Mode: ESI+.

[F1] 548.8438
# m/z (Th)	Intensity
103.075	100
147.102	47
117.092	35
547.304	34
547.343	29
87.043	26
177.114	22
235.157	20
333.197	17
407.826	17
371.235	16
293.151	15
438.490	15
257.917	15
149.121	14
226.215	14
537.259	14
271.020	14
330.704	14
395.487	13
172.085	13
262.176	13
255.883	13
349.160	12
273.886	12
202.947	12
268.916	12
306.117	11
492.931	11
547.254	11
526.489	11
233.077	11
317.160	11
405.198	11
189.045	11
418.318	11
Losses from the precursor: C2H8NO4P to 407.826. Fragments with one fitting formula: 87.043 C4H7O2+. RT = 4.3 min

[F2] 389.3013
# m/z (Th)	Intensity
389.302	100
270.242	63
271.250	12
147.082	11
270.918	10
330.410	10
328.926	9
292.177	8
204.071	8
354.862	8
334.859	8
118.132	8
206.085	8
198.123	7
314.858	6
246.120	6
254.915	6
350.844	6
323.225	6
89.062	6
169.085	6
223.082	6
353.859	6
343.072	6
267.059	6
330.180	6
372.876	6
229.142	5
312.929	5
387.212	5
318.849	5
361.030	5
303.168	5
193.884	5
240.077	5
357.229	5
Fragments with one fitting formula: 118.132 C5H16N3+. Candidate ion formulas, none certain: C20H41N2O5+ (score 0.10, explains 46%). RT = 4.4 min

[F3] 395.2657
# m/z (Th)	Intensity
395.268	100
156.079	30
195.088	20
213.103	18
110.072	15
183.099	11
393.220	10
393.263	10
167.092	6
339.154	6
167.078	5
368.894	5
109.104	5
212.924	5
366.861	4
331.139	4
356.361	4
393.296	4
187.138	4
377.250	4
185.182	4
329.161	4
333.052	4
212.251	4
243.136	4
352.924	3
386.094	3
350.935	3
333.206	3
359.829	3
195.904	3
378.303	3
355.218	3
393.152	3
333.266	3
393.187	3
Best ion formula, uncertain: C20H35N4O4+. Estimated probability 0.58. RT = 4.4 min.
Possible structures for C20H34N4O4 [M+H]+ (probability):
  CCCCCCCCCCCC(=O)NCC(=O)NC(Cc1cnc[nH]1)C(=O)O (0.37)
  CCCCCCCCCCCC(=O)NC(Cc1cnc[nH]1)C(=O)NCC(=O)O (in silico) (0.03)
  not listed (0.60)
Assigned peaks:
  110.072 C5H8N3+
  156.079 C11H10N+
  167.092 C7H11N4O+
  195.088 C8H11N4O2+
  213.103 C13H13N2O+
  243.136 C11H19N2O4+
  333.266 C19H33N4O+ (CH2O3 lost)
  395.268 C20H35N4O4+ (precursor)

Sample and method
Organism or sample type: Homo sapiens
MS platform: maXis
Material: facial skin swab
Clinical group: healthy
Extract: ethanol-water 1:1
Method: C18 reverse phase, ESI positive, maXis
Project: Shiseido skin samples
MassIVE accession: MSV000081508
